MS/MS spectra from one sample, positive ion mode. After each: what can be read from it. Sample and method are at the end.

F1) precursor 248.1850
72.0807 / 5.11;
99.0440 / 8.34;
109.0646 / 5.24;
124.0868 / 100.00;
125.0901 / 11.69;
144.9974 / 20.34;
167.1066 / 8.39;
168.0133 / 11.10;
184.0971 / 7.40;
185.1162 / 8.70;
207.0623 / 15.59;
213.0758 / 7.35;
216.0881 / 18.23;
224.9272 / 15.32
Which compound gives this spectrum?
Ion formula probably C12H26NO4+. A better scan would help confirm this. Retention 0.5 min.

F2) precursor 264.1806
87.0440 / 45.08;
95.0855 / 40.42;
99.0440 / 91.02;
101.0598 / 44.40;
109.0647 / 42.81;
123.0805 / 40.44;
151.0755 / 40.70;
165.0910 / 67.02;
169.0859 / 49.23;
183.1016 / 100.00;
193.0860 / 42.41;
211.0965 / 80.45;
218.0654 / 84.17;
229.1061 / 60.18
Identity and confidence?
The ion is C12H26NO5+. A better scan would help confirm this. Retention 0.5 min.
Peak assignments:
- 87.0440 C4H7O2+
- 95.0855 C7H11+
- 99.0440 C5H7O2+
- 101.0598 C5H9O2+
- 109.0647 C7H9O+
- 123.0805 C8H11O+
- 151.0755 C9H11O2+
- 165.0910 C10H13O2+ (C2H13NO3 lost)
- 169.0859 C9H13O3+ (C3H13NO2 lost)
- 183.1016 C10H15O3+ (C2H11NO2 lost)

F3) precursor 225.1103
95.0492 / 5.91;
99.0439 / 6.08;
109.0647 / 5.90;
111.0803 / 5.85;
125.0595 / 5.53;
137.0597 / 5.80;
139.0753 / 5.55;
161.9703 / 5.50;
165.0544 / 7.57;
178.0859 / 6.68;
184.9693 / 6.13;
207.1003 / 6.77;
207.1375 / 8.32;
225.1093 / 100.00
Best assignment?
Ion formula probably C10H18NaO4+. Retention 0.5 min.
Peak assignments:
- 95.0492 C6H7O+
- 99.0439 C5H7O2+
- 109.0647 C7H9O+
- 111.0803 C7H11O+
- 125.0595 C7H9O2+
- 137.0597 C8H9O2+ (C2H9NaO2 lost)
- 139.0753 C8H11O2+ (C2H7NaO2 lost)
- 225.1093 precursor

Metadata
Source given for the study: built environment
MS platform: Q Exactive
Setting: teaching building
Extract: 50% ethanol
Material: Tile(Stone) surface swab
Surface location: floor_by_exit
Method: C18 positive ESI Q Exactive Plus
Project: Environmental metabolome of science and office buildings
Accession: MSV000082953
